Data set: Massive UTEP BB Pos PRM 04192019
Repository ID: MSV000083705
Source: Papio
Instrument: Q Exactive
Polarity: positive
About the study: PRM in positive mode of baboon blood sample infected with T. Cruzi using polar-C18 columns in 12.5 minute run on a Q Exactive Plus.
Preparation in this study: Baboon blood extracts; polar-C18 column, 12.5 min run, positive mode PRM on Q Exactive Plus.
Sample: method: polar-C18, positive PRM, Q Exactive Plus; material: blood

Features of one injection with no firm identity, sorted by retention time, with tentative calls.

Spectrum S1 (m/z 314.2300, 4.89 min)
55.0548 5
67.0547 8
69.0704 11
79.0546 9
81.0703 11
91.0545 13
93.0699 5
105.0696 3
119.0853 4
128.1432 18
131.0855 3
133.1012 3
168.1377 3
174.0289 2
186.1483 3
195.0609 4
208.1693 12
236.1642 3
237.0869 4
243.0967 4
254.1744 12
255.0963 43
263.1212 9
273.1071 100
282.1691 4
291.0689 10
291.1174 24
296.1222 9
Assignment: Ion formula probably C17H32NO4+. This scan alone may not settle the call. Much of the strong signal is not assigned to this ion.

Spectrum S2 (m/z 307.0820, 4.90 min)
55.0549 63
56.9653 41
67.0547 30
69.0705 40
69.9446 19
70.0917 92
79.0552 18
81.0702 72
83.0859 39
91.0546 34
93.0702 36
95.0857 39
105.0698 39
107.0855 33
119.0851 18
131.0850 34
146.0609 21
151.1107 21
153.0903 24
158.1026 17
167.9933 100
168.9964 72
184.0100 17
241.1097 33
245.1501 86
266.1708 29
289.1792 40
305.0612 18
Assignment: Ion formula probably C16H11N4O3+. This spectrum alone may not be enough to confirm it.

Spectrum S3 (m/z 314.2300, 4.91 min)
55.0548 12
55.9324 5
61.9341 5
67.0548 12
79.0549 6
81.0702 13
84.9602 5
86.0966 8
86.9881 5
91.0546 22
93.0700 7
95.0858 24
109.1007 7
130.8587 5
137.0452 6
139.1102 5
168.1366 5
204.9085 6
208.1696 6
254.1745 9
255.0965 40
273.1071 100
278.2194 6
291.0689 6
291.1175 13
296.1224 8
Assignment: Ion formula probably C17H32NO4+. This scan alone may not settle the call.

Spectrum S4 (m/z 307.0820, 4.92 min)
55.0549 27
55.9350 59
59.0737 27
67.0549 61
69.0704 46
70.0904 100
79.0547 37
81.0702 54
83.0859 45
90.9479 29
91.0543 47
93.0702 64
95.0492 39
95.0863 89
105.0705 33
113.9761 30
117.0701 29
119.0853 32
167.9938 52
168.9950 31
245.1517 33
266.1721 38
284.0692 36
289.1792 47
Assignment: Ion formula probably C16H11N4O3+. This spectrum alone may not be enough to confirm it.

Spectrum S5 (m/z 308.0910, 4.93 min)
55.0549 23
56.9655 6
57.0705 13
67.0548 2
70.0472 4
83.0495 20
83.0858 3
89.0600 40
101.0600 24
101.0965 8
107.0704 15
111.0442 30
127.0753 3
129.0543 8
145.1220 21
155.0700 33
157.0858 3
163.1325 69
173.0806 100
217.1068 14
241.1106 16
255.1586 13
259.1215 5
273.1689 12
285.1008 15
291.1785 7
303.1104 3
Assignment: Ranked ion formulas (unconfirmed): C10H18N3O6S+ (78% of fragment height). Low-mass fragments fit 107.0704 C4H11O3+, 89.0600 C4H9O2+, 57.0705 C4H9+, 55.0549 C4H7+.

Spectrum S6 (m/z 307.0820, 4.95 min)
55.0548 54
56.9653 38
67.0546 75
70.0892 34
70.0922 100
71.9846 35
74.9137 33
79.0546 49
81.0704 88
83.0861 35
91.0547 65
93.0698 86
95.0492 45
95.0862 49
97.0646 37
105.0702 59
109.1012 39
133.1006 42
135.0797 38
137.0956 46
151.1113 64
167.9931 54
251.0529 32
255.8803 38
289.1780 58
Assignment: Ion formula probably C16H11N4O3+. This spectrum alone may not be enough to confirm it.

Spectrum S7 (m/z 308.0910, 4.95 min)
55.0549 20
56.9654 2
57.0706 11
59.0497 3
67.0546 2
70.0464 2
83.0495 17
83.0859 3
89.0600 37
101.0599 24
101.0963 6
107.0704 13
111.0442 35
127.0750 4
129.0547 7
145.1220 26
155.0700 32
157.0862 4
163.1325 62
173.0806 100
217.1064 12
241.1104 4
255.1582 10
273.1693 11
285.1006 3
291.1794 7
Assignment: Ranked ion formulas (unconfirmed): C10H18N3O6S+ (87% of fragment height). Low-mass fragments fit 107.0704 C4H11O3+, 89.0600 C4H9O2+, 57.0706 C4H9+, 55.0549 C4H7+.

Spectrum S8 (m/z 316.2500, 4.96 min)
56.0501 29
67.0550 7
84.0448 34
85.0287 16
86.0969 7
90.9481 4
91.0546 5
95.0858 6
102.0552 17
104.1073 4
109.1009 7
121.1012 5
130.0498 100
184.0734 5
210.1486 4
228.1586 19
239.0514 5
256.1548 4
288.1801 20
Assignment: Ion formula probably C17H34NO4+. This scan alone may not settle the call. (p = 0.72).
Fragment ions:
m/z 56.0501 C3H6N+
m/z 67.0550 C5H7+
m/z 84.0448 C4H6NO+
m/z 85.0287 C4H5O2+
m/z 86.0969 C5H12N+
m/z 91.0546 C7H7+
m/z 95.0858 C7H11+
m/z 102.0552 C4H8NO2+
m/z 104.1073 C5H14NO+
m/z 109.1009 C8H13+
m/z 121.1012 C9H13+
m/z 130.0498 C5H8NO3+
m/z 228.1586 C12H22NO3+

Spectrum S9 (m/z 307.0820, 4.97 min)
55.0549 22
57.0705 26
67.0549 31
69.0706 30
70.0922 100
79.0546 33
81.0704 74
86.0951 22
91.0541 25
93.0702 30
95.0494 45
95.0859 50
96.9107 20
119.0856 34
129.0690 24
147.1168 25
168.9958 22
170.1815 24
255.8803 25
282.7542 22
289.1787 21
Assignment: Ion formula probably C16H11N4O3+. This spectrum alone may not be enough to confirm it.

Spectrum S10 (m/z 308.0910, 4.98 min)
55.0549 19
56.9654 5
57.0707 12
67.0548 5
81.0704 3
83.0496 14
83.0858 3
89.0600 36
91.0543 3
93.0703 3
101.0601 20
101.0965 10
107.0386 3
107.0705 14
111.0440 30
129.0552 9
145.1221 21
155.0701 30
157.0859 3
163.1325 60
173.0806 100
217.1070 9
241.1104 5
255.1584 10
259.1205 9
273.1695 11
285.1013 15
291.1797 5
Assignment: Ranked ion formulas (unconfirmed): C10H18N3O6S+ (79% of fragment height). Low-mass fragments fit 107.0705 C4H11O3+, 89.0600 C4H9O2+, 67.0548 C5H7+, 57.0707 C4H9+, 55.0549 C4H7+.

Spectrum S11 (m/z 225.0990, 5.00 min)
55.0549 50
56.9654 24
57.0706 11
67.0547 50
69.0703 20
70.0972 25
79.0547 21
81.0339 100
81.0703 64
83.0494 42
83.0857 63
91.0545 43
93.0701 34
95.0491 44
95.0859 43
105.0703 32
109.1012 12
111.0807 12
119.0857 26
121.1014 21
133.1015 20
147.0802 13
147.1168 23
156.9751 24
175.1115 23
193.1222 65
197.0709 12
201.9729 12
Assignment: Low-mass fragments fit 133.1015 C10H13+, 121.1014 C9H13+, 119.0857 C9H11+, 105.0703 C8H9+, 95.0859 C7H11+, 93.0701 C7H9+, 91.0545 C7H7+, 83.0857 C6H11+, 81.0703 C6H9+, 79.0547 C6H7+, 69.0703 C5H9+, 67.0547 C5H7+, 57.0706 C4H9+, 55.0549 C4H7+.

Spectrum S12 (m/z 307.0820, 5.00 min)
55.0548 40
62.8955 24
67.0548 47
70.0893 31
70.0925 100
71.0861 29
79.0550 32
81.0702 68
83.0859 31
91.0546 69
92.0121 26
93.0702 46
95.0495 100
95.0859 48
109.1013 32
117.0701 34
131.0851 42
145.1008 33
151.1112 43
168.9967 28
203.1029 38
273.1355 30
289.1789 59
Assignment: Ion formula probably C16H11N4O3+. This spectrum alone may not be enough to confirm it.

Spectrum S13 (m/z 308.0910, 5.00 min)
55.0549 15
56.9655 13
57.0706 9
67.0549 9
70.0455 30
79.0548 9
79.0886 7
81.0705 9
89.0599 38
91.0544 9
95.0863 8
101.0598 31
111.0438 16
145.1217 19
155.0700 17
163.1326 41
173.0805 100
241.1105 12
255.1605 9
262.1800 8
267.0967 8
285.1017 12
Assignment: Ranked ion formulas (unconfirmed): C10H18N3O6S+ (71% of fragment height). Low-mass fragments fit 95.0863 C7H11+, 91.0544 C7H7+, 89.0599 C4H9O2+, 81.0705 C6H9+, 79.0548 C6H7+, 67.0549 C5H7+, 57.0706 C4H9+, 55.0549 C4H7+.

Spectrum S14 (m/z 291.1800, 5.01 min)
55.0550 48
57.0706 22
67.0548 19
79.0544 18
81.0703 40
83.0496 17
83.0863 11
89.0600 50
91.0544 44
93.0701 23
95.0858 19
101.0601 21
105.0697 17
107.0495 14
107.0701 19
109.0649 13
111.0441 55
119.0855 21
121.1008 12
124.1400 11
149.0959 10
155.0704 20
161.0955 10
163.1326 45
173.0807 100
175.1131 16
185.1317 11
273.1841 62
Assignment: Tentatively 6-[2-(2-butoxyethoxy)ethoxy]-6-oxohexanoic acid, CCCCOCCOCCOC(=O)CCCCC(=O)O or a related isomer (C14H26O6, [M+H]+). (p = 0.51).
Fragment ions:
m/z 55.0550 C4H7+
m/z 57.0706 C4H9+
m/z 67.0548 C5H7+
m/z 79.0544 C6H7+
m/z 81.0703 C6H9+
m/z 83.0496 C5H7O+
m/z 83.0863 C6H11+
m/z 89.0600 C4H9O2+
m/z 91.0544 C7H7+
m/z 93.0701 C7H9+
m/z 95.0858 C7H11+
m/z 101.0601 C5H9O2+
m/z 105.0697 C8H9+
m/z 107.0495 C7H7O+
m/z 107.0701 C4H11O3+
m/z 109.0649 C7H9O+
m/z 111.0441 C6H7O2+
m/z 119.0855 C9H11+
m/z 121.1008 C9H13+
m/z 149.0959 C10H13O+
m/z 155.0704 C8H11O3+
m/z 161.0955 C11H13O+
m/z 163.1326 C8H19O3+
m/z 173.0807 C8H13O4+
m/z 175.1131 C12H15O+
Possible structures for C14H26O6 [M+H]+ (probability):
6-[2-(2-butoxyethoxy)ethoxy]-6-oxohexanoic acid, CCCCOCCOCCOC(=O)CCCCC(=O)O 0.43
none of these 0.57

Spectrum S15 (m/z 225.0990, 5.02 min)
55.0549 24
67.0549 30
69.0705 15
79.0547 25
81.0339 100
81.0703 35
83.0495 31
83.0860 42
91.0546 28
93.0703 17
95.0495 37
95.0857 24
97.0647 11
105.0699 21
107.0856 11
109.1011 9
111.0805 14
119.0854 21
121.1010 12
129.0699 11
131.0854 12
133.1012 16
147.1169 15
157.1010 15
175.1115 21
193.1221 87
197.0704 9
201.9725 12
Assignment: Low-mass fragments fit 107.0856 C8H11+, 95.0857 C7H11+, 93.0703 C7H9+, 91.0546 C7H7+, 83.0860 C6H11+, 81.0703 C6H9+, 79.0547 C6H7+, 69.0705 C5H9+, 67.0549 C5H7+, 55.0549 C4H7+.

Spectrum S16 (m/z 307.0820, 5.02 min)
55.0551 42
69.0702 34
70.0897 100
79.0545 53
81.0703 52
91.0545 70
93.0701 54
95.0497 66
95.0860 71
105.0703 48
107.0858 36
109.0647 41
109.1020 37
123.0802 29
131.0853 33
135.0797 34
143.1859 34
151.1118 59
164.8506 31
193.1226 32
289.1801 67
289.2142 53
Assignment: Ion formula probably C16H11N4O3+. This spectrum alone may not be enough to confirm it.

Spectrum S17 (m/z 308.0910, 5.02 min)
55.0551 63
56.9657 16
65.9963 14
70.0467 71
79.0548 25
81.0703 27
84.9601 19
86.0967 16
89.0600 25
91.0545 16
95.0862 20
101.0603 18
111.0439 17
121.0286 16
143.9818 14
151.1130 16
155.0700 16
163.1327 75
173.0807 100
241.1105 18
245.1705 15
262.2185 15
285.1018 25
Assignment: Low-mass fragments fit 151.1130 C10H15O+, 95.0862 C7H11+, 91.0545 C7H7+, 89.0600 C4H9O2+, 86.0967 C5H12N+, 81.0703 C6H9+, 79.0548 C6H7+, 55.0551 C4H7+.

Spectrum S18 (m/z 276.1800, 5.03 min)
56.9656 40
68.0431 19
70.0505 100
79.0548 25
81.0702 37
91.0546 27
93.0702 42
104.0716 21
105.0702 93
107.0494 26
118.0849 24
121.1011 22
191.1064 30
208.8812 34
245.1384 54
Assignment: Composition C13H26NO5+; not identified further. This scan alone may not settle the call. (p = 0.98).
Fragment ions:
m/z 79.0548 C6H7+
m/z 81.0702 C6H9+
m/z 91.0546 C7H7+
m/z 93.0702 C7H9+
m/z 105.0702 C8H9+
m/z 107.0494 C7H7O+
m/z 121.1011 C9H13+
m/z 191.1064 C12H15O2+
m/z 245.1384 C12H21O5+

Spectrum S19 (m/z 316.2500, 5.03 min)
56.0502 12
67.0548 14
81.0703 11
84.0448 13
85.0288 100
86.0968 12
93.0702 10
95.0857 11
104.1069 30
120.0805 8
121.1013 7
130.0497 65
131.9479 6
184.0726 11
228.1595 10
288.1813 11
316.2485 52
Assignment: Ion formula probably C17H34NO4+. (p = 0.67).
Fragment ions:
m/z 56.0502 C3H6N+
m/z 67.0548 C5H7+
m/z 81.0703 C6H9+
m/z 84.0448 C4H6NO+
m/z 85.0288 C4H5O2+
m/z 86.0968 C5H12N+
m/z 93.0702 C7H9+
m/z 95.0857 C7H11+
m/z 104.1069 C5H14NO+
m/z 120.0805 C8H10N+
m/z 121.1013 C9H13+
m/z 130.0497 C5H8NO3+
m/z 228.1595 C12H22NO3+
m/z 316.2485 precursor
